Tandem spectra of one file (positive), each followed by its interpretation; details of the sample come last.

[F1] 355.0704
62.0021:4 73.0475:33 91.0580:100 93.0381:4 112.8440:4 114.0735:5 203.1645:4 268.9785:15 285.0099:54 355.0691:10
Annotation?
Reads as siloxane background ion. Retention time: 6 s.

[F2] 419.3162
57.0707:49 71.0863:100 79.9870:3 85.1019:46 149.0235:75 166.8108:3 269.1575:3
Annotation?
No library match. No formula scored well. By mass alone: 149.0235 C8H5O3+, 85.1019 C6H13+. Retention time: 14 s.

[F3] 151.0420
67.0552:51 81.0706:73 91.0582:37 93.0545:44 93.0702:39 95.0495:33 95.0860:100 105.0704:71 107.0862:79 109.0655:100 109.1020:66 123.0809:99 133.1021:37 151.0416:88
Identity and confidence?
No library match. No formula scored well. By mass alone: 93.0545 C3H9O3+. Retention time: 14 s.

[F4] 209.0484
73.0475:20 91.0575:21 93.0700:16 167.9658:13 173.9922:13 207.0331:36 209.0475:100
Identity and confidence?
Reads as siloxane background ion. Retention time: 15 s.

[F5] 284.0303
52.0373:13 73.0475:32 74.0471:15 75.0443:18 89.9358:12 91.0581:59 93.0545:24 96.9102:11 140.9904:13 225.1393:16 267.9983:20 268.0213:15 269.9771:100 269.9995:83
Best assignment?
Reads as inorganic or metal-containing ion. A better scan would help confirm this. Retention time: 17 s.

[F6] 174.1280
85.8815:3 88.0222:17 118.0654:7[C8H8N+] 132.0812:22[C9H10N+] 145.0883:6[C10H11N+•] 146.0963:3[C10H12N+] 159.1038:8 174.1281:100[C12H16N+ precursor]
Which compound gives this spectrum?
Likely formula C12H15N ([M+H]+, ion C12H16N+). A better scan would help confirm this. Retention time: 17 s.
Candidates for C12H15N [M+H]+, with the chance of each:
  2,2,4-Trimethyl-1,2-dihydroquinoline, CC1=CC(C)(C)Nc2ccccc21, p=0.46
  other, p=0.54

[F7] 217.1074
55.0549:10[C4H7+] 83.0497:21[C5H7O+] 83.0862:5[C6H11+] 85.0650:3 89.0603:12[C4H9O2+] 101.0602:19[C5H9O2+] 111.0445:65[C6H7O2+] 127.0753:5[C7H11O2+] 129.0546:17[C6H9O3+] 155.0705:100[C8H11O3+] 173.0811:75[C8H13O4+] 187.1134:3 199.0959:6 217.1075:53[C10H17O5+ precursor]
Best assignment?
Tentatively Lactone G (AA-DEG), O=C1CCCCC(=O)OCCOCCO1 (C10H16O5, [M+H]+). Retention time: 18 s.
Candidates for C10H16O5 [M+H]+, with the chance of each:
  Lactone G (AA-DEG), O=C1CCCCC(=O)OCCOCCO1, p=0.62
  other, p=0.38

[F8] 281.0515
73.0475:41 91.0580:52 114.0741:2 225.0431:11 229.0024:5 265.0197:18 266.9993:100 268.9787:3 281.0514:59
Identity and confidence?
Reads as siloxane background ion. Retention time: 18 s.

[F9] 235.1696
57.0707:32[C4H9+] 92.0630:4 95.0869:4 179.1068:37[C11H15O2+] 224.8999:8 235.1695:100[C15H23O2+ precursor]
Identity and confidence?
[M+H]+ of C15H22O2, probably 3,5-Ditert-butyl-4-hydroxybenzaldehyde, CC(C)(C)c1cc(C=O)cc(C(C)(C)C)c1O. Retention time: 18 s.
Candidates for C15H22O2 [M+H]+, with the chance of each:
  3,5-Ditert-butyl-4-hydroxybenzaldehyde, CC(C)(C)c1cc(C=O)cc(C(C)(C)C)c1O, p=0.87
  3,5-Di-tert-butylsalicylaldehyde, CC(C)(C)c1cc(C=O)c(O)c(C(C)(C)C)c1, p=0.06
  other, p=0.07

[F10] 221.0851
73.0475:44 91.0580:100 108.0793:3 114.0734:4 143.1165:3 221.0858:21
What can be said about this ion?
Reads as metal adduct ion. Retention time: 20 s.

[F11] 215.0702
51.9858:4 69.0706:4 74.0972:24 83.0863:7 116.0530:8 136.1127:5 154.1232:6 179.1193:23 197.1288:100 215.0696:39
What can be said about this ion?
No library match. No formula scored well. Retention time: 22 s.

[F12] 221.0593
73.0476:22 87.8766:3 91.0581:49 108.0685:5 185.0826:27[C10H9N4+] 186.0901:63[C10H10N4+•] 221.0594:100[C10H10ClN4+ precursor]
What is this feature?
Likely formula C10H9ClN4 ([M+H]+, ion C10H10ClN4+). Retention time: 96 s.
Candidates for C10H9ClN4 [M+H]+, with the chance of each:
  Nc1ccc(Nc2nccc(Cl)n2)cc1 (in silico), p=0.17
  4-N-(5-chloropyrimidin-2-yl)benzene-1,4-diamine, Nc1ccc(Nc2ncc(Cl)cn2)cc1, p=0.12
  other, p=0.71

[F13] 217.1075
55.0551:11[C4H7+] 70.0661:4 83.0499:24[C5H7O+] 85.0658:3 89.0602:14[C4H9O2+] 101.0603:18[C5H9O2+] 111.0445:69[C6H7O2+] 112.0762:8 127.0758:6[C7H11O2+] 129.0550:18[C6H9O3+] 155.0705:100[C8H11O3+] 173.0811:73[C8H13O4+] 199.0974:6[C10H15O4+] 217.1075:44[C10H17O5+ precursor]
Best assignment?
Tentatively Lactone G (AA-DEG), O=C1CCCCC(=O)OCCOCCO1 (C10H16O5, [M+H]+). Retention time: 125 s.
Candidates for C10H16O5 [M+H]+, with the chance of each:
  Lactone G (AA-DEG), O=C1CCCCC(=O)OCCOCCO1, p=0.62
  other, p=0.38

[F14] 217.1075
55.0551:14[C4H7+] 83.0498:20[C5H7O+] 85.0653:4[C5H9O+] 89.0237:3 89.0604:17[C4H9O2+] 101.0603:18[C5H9O2+] 111.0446:69[C6H7O2+] 112.0758:4 127.0758:7[C7H11O2+] 129.0550:19[C6H9O3+] 155.0706:100[C8H11O3+] 173.0812:79[C8H13O4+] 199.0972:4[C10H15O4+] 217.1076:40[C10H17O5+ precursor]
Annotation?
Tentatively Lactone G (AA-DEG), O=C1CCCCC(=O)OCCOCCO1 (C10H16O5, [M+H]+). Retention time: 178 s.
Candidates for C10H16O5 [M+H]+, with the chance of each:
  Lactone G (AA-DEG), O=C1CCCCC(=O)OCCOCCO1, p=0.61
  other, p=0.39

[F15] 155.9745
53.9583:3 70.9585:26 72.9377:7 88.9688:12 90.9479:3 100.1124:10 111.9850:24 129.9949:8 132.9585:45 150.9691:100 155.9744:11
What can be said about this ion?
Reads as inorganic or metal-containing ion. Retention time: 202 s.

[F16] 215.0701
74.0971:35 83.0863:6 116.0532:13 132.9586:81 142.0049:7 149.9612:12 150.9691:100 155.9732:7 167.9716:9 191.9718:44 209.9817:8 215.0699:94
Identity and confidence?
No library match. No formula scored well. By mass alone: 74.0971 C4H12N+. Retention time: 212 s.

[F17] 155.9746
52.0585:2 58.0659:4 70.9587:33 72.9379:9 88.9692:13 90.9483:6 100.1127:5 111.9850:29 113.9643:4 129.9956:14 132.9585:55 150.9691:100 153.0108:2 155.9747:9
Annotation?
Reads as inorganic or metal-containing ion. Retention time: 236 s.

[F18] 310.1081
55.0221:4 64.9351:4 117.0857:5 210.0555:11[C13H8NO2+] 210.0918:5[C14H12NO+] 224.8820:5 238.0868:42[C15H12NO2+] 242.1887:6 249.2415:5 282.0762:61[C16H12NO4+] 310.1075:100[C18H16NO4+ precursor]
Best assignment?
Ion formula probably C18H16NO4+. Retention time: 238 s.

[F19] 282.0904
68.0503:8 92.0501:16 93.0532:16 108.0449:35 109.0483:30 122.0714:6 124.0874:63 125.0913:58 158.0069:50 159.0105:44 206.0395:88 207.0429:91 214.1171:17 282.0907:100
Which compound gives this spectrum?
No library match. No formula scored well. By mass alone: 124.0874 C6H10N3+, 122.0714 C6H8N3+, 108.0449 C6H6NO+, 92.0501 C6H6N+. Retention time: 270 s.

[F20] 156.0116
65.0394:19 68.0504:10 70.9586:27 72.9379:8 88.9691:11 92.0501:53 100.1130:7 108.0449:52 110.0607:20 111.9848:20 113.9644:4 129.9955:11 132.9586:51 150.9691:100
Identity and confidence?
Composition C6H6NO2S+; not identified further. Much of the strong signal is not assigned to this ion. Retention time: 272 s.

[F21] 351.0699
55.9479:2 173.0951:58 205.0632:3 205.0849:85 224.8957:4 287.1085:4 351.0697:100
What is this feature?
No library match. No formula scored well. Retention time: 288 s.

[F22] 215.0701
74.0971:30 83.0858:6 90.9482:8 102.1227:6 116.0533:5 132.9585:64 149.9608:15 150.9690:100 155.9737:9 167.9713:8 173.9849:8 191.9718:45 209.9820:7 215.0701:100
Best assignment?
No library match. No formula scored well. By mass alone: 74.0971 C4H12N+. Retention time: 290 s.

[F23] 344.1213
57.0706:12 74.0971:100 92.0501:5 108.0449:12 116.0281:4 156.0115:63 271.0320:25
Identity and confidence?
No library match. No formula scored well. By mass alone: 108.0449 C6H6NO+, 92.0501 C6H6N+, 74.0971 C4H12N+. Retention time: 295 s.

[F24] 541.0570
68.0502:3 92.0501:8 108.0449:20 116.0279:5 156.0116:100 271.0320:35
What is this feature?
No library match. No formula scored well. By mass alone: 108.0449 C6H6NO+, 92.0501 C6H6N+. Retention time: 297 s.

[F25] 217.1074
55.0550:15[C4H7+] 71.0261:5 83.0494:27[C5H7O+] 89.0602:16[C4H9O2+] 101.0601:19[C5H9O2+] 111.0445:69[C6H7O2+] 124.0756:5 127.0751:9[C7H11O2+] 129.0549:16[C6H9O3+] 139.0616:6[C4H11O5+] 155.0704:100[C8H11O3+] 173.0811:72[C8H13O4+] 199.0957:7 217.1067:48[C10H17O5+ precursor]
Which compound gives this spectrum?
Tentatively Lactone G (AA-DEG), O=C1CCCCC(=O)OCCOCCO1 (C10H16O5, [M+H]+). Retention time: 301 s.
Candidates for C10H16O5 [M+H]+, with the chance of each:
  Lactone G (AA-DEG), O=C1CCCCC(=O)OCCOCCO1, p=0.61
  other, p=0.39

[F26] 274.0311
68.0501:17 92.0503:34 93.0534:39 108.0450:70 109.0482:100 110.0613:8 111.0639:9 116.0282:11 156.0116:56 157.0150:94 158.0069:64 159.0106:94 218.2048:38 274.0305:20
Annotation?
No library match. No formula scored well. By mass alone: 108.0450 C6H6NO+, 92.0503 C6H6N+, 68.0501 C4H6N+. Retention time: 301 s.

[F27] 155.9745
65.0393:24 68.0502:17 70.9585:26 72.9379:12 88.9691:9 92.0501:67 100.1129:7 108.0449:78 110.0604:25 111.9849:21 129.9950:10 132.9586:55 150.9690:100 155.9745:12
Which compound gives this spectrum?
Reads as inorganic or metal-containing ion. Retention time: 304 s.

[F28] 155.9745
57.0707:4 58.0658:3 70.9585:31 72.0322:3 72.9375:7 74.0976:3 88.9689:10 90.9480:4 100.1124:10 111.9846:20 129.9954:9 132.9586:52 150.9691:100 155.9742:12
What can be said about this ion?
Reads as inorganic or metal-containing ion. Retention time: 332 s.

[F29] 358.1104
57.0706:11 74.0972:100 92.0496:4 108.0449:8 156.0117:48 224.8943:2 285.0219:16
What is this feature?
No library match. No formula scored well. By mass alone: 108.0449 C6H6NO+, 74.0972 C4H12N+. Retention time: 344 s.

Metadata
Acquired on: Q Exactive HF
Run type: pooled QC
Dataset: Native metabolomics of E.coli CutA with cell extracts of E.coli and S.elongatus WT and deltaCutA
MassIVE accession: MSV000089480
